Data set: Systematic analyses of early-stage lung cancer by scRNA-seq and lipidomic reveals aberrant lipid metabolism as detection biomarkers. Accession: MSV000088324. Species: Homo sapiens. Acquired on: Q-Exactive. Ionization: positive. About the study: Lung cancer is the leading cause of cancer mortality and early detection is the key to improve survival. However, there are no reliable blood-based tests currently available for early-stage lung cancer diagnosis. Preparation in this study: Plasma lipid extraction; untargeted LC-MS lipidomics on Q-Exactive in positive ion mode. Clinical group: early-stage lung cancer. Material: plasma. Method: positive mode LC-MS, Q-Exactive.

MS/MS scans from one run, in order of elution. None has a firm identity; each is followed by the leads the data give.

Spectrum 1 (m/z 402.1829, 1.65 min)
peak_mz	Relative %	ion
57.070	1.0	C4H9+
59.061	6.6	C2H7N2+
70.066	1.6	C4H8N+
87.045	1.3	C4H7O2+
88.113	6.6	C5H14N+
89.060	4.1
91.930	1.0
96.081	3.3	C6H10N+
98.097	3.1	C6H12N+
101.060	1.1	C5H9O2+
103.040	4.9	C4H7O3+
110.097	12.2	C7H12N+
111.044	1.0	C6H7O2+
114.067	7.9	C4H8N3O+
129.019	13.2	C5H5O4+
133.086	1.4
139.003	1.7
157.013	5.4	C4H3N3O4+•
171.056	1.5	C10H7N2O+
185.082	5.5	C9H13O4+
231.093	4.2	C13H12FN2O+
234.080	1.6
245.073	1.1	C13H10FN2O2+
259.088	1.5	C14H12FN2O2+
259.154	1.5
260.060	1.4	C13H9FN2O3+•
261.104	12.1	C14H14FN2O2+
262.107	1.0
305.093	3.5	C15H14FN2O4+
323.165	1.3
338.188	1.6
358.193	12.7	C20H25FN3O2+
359.196	1.7
382.176	4.1	C21H24N3O4+
383.180	1.0
402.183	100.0	C21H25FN3O4+ precursor
-> [M+H]+ of C21H24FN3O4; probably moxifloxacin, COc1c(N2CC3CCCNC3C2)c(F)cc2c(=O)c(C(=O)O)cn(C3CC3)c12 or a near isomer. Likely class: Quinolines and derivatives.
Chance of each structure for C21H24FN3O4 [M+H]+: moxifloxacin, COc1c(N2CC3CCCNC3C2)c(F)cc2c(=O)c(C(=O)O)cn(C3CC3)c12: 0.43 | COc1cc2c(=O)c(C(=O)O)cn(C3CC3)c2c(F)c1N1CC2CCCNC2C1: 0.04 | COc1c(N2CCC(C3(N)CC3)C2)ccc2c(=O)c(C(=O)O)cn(C3CC3F)c12: 0.03 | none of these: 0.50

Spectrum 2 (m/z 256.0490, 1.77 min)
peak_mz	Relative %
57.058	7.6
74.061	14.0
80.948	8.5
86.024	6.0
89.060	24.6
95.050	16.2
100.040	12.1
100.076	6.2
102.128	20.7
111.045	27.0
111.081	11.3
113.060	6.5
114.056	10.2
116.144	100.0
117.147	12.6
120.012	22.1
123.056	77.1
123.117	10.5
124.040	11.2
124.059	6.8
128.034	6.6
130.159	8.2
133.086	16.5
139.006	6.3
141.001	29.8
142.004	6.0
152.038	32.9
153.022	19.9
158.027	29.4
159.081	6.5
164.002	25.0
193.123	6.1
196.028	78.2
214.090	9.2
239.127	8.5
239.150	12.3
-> Mass differences fit C2H4O2 to 196.028. Small ions: 114.056 C5H8NO2+, 100.040 C4H6NO2+, 89.060 C4H9O2+, 86.024 C3H4NO2+, 74.061 C3H8NO+.

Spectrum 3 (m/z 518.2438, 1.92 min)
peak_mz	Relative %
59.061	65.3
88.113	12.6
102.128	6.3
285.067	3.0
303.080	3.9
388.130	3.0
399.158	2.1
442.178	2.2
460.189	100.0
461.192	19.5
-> Tentative formulas, best first: C28H37KN3O4+ 0.52. If right, neutral C28H37N3O4, [M+K]+. Under C28H37KN3O4+: fragments: 460.189 C26H31KNO4+, 102.128 C6H16N+, 88.113 C5H14N+, 59.061 C2H7N2+.
